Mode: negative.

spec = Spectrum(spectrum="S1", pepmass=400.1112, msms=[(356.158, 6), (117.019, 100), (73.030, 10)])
Small ions: 117.019 C4H5O4-, 73.030 C3H5O2-. No confident formula. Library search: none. Retention time: 1.1 min. CE 30.

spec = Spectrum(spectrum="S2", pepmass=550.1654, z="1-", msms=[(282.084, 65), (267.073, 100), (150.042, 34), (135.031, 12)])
Small ions: 135.031 C5H3N4O-. Candidate ion formulas, none certain: C19H28N5O14- (score 0.11, explains 97%). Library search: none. Retention time: 1.1 min. CE 30.

spec = Spectrum(spectrum="S3", pepmass=73.0295, z="1-", msms=[(47.014, 100, "CH3O2- (C2H2 lost)"), (44.999, 17, "CHO2- (C2H4 lost)"), (40.826, 15)])
Ion formula C3H5O2-; adduct and structure open. A better scan would help confirm this. Retention time: 1.1 min. CE 30.
Ranked candidates: propionate, CCC(=O)O as [M-H]-: 31%; Glycerol, OCC(O)CO as [M-H-H2O]-: 4%; Hydroxyacetone, CC(=O)CO as [M-H]-: 3%; not listed: 62%

spec = Spectrum(spectrum="S4", pepmass=303.0502, z="1-", msms=[(267.073, 100, "C10H11N4O5- (HCl lost)"), (215.068, 5, "C8H11N2O5- (C2HClN2 lost)"), (135.031, 22, "C5H3N4O- (C5H9ClO4 lost)")])
Tentatively Inosine, O=c1nc[nH]c2c1ncn2C1OC(CO)C(O)C1O or a related isomer (C10H12N4O5, [M+Cl]-). Class: Purine nucleosides. Retention time: 1.1 min. CE 30.
Ranked candidates for C10H12N4O5 [M+Cl]-: Inosine, O=c1nc[nH]c2c1ncn2C1OC(CO)C(O)C1O: 48%; Allopurinol riboside, OCC1OC(n2ncc3c(O)ncnc32)C(O)C1O: 7%; O=c1ncn(C2OC(CO)C(O)C2O)c2nc[nH]c12: 5%; O=c1[nH]cnc2ncn(C3OC(CO)C(O)C3O)c12: 3%; not listed: 37%

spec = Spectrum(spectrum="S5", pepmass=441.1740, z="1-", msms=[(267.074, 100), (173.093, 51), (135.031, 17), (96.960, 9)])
Small ions: 173.093 C7H13N2O3-, 135.031 C5H3N4O-. Candidate ion formulas, none certain: C17H25N6O8- (score 0.39, explains 78%). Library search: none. Retention time: 1.1 min. CE 30.

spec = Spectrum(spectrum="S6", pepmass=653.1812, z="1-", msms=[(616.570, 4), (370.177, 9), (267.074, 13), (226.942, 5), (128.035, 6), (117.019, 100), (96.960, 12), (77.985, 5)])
Small ions: 128.035 C5H6NO3-, 117.019 C4H5O4-. No confident formula. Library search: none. Retention time: 1.1 min. CE 30.

spec = Spectrum(spectrum="S7", pepmass=231.0987, msms=[(231.099, 8, "C9H15N2O5- (precursor)"), (213.088, 25, "C9H13N2O4- (H2O lost)"), (196.062, 11, "C9H10NO4- (H2O + NH3 lost)"), (187.107, 23), (187.073, 87, "C7H11N2O4- (C2H4O lost)"), (169.098, 24, "C8H13N2O2- (CH2O3 lost)"), (145.062, 5, "C5H9N2O3- (C4H6O2 lost)"), (143.119, 9, "C7H15N2O- (C2O4 lost)"), (143.083, 21, "C6H11N2O2- (C3H4O3 lost)"), (126.056, 6, "C6H8NO2- (C3H7NO3 lost)"), (116.072, 100, "C5H10NO2- (C4H5NO3 lost)"), (113.036, 12, "C4H5N2O2- (C5H10O3 lost)"), (101.072, 57, "C4H9N2O- (C5H6O4 lost)"), (74.025, 60, "C2H4NO2- (C7H11NO3 lost)")])
[M-H]- of C9H16N2O5; probably Aspartyl-Valine, CC(C)C(NC(=O)C(N)CC(=O)O)C(=O)O or a near isomer. Class: Carboxylic acids and derivatives. Retention time: 1.2 min. CE 30.
Ranked candidates for C9H16N2O5 [M-H]-: Aspartyl-Valine, CC(C)C(NC(=O)C(N)CC(=O)O)C(=O)O: 72%; not listed: 28%

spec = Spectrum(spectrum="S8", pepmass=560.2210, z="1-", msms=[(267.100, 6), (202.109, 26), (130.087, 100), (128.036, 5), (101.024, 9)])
Small ions: 130.087 C6H12NO2-, 101.024 C4H5O3-. No confident formula. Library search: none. Retention time: 1.2 min. CE 30.

spec = Spectrum(spectrum="S9", pepmass=585.2878, z="1-", msms=[(202.109, 32, "C9H16NO4-"), (130.087, 100, "C6H12NO2-"), (101.024, 9, "C4H5O3-")])
Best ion formula, uncertain: C24H45N2O14-. Class: Carboxylic acids and derivatives. Retention time: 1.2 min. CE 30.
Ranked candidates for C12H23NO7 [2M-H]-: CC(C)CC(N)C(=O)OCC(=O)C(O)C(O)C(O)CO: 11%; CC(C)CC(NCC(=O)C(O)C(O)C(O)CO)C(=O)O: 3%; CCC(C)C(N)C(=O)OCC(=O)C(O)C(O)C(O)CO (in silico): 3%; not listed: 83%

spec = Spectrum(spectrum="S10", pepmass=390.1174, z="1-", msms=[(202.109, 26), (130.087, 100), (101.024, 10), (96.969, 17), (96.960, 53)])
Small ions: 130.087 C6H12NO2-, 101.024 C4H5O3-. No confident formula. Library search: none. Retention time: 1.2 min. CE 30.

spec = Spectrum(spectrum="S11", pepmass=492.2201, z="1-", msms=[(202.108, 21, "C9H16NO4-"), (199.072, 32, "C8H11N2O4-"), (155.083, 4), (130.087, 100, "C6H12NO2-"), (101.024, 9, "C4H5O3-")])
C20H34N3O11-; most likely C20H35N3O11 as [M-H]-. No structure assigned. Retention time: 1.2 min. CE 30.

spec = Spectrum(spectrum="S12", pepmass=202.1085, z="1-", msms=[(130.087, 100, "C6H12NO2- (C3H4O2 lost)")])
C9H16NO4-; most likely C9H17NO4 as [M-H]-. No structure assigned. Class: Carboxylic acids and derivatives. A better scan would help confirm this. Retention time: 1.2 min. CE 30.
Ranked candidates for C9H17NO4 [M-H]-: 2-(2-carboxyethylamino)-4-methylpentanoic acid, CC(C)CC(NCCC(=O)O)C(=O)O: 9%; 2-(2-carboxyethylamino)-3-methylpentanoic acid, CCC(C)C(NCCC(=O)O)C(=O)O: 4%; not listed: 87%

spec = Spectrum(spectrum="S13", pepmass=276.0176, z="1-", msms=[(248.023, 17, "C8H10NO6S- (CO lost)"), (230.012, 42, "C8H8NO5S- (CH2O2 lost)"), (204.033, 4), (186.022, 100, "C7H8NO3S- (C2H2O4 lost)")])
Best ion formula, uncertain: C9H10NO7S-. Retention time: 1.2 min. CE 30.

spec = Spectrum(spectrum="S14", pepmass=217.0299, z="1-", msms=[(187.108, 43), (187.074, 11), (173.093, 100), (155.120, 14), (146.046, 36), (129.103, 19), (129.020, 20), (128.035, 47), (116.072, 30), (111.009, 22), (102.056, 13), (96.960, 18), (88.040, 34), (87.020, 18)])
Small ions: 129.020 C5H5O4-, 128.035 C5H6NO3-, 111.009 C5H3O3-, 102.056 C4H8NO2-, 88.040 C3H6NO2-. No confident formula. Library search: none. Retention time: 1.2 min. CE 30.

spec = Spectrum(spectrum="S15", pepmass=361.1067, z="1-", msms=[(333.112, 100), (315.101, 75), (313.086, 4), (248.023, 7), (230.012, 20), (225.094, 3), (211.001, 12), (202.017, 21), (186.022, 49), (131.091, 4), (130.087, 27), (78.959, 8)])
Precursor loses CO to 333.112, CH2O2 to 315.101. Small ions: 130.087 C6H12NO2-. No confident formula. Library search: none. Retention time: 1.2 min. CE 30.

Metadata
Sample origin: Lacticaseibacillus casei
Instrument: Thermo Orbitrap Exploris 120
Run details: time: 2 hours; genotype: evolved strain; material: bacterial cells; treatment: hydrogen peroxide oxidative stress; dose: 1.5 mM; method: negative ion mode, reversed phase; medium: MRS
Dataset: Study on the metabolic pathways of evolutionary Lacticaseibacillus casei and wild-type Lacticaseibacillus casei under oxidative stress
